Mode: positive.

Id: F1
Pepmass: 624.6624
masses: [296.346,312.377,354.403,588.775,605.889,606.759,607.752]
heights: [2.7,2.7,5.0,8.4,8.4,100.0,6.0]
Reads as inorganic or metal-containing ion. A better scan would help confirm this. (p = 0.78). Retention time: 1428 s.

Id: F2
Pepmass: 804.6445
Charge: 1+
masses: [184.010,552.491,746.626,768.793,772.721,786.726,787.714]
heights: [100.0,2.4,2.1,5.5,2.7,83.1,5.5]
Tentative composition C45H91NO8P+. Retention time: 1428 s.

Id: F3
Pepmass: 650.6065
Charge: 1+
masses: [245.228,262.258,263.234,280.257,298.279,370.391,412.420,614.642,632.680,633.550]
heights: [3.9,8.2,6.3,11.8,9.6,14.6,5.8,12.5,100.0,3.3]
The ion is C41H80NO4+. A better scan would help confirm this. Much of the strong signal is not assigned to this ion. Retention time: 1435 s.

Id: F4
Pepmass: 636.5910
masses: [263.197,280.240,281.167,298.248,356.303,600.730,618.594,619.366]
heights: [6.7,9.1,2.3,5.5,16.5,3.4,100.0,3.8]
The ion is C40H78NO4+. A better scan would help confirm this. Retention time: 1437 s.

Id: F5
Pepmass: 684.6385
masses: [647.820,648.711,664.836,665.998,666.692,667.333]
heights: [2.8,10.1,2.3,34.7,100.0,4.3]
The ion is C42H84NO5+. What was isolated is the M+2 isotope of that ion. Retention time: 1430 s.

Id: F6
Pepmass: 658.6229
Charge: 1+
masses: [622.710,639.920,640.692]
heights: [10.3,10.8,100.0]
The ion is C40H82NO5+. What was isolated is the M+2 isotope of that ion. Retention time: 1431 s.

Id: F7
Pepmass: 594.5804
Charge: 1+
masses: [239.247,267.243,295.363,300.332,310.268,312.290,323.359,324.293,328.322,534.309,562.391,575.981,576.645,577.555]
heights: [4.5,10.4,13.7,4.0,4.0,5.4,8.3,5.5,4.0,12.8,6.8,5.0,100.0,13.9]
Tentative composition C38H76NO3+. A better scan would help confirm this. Retention time: 1437 s.

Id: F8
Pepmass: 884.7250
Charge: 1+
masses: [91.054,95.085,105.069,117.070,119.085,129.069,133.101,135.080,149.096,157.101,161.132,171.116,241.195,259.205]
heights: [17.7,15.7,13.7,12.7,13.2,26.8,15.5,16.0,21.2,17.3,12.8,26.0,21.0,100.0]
Tentative composition C55H98NO7+. (p = 0.52). Retention time: 1437 s.
Fragment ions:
  91.054: C7H7+
  95.085: C7H11+
  105.069: C8H9+
  117.070: C9H9+
  119.085: C9H11+
  129.069: C10H9+
  133.101: C10H13+
  135.080: C9H11O+
  149.096: C10H13O+
  157.101: C12H13+
  161.132: C12H17+
  171.116: C13H15+
  241.195: C18H25+
  259.205: C18H27O+

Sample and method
Source given for the study: soil microbial community
Acquired on: LTQ Orbitrap Velos Pro
Sample metadata: time: 30 min after wet-up; method: LC-MS/MS positive mode, reversed-phase lipidomics; material: arid grassland soil; treatment: rewetting with water to 19% gravimetric water
Study: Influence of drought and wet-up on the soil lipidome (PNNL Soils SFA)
Keywords: soil lipidomics, drought, wet-up
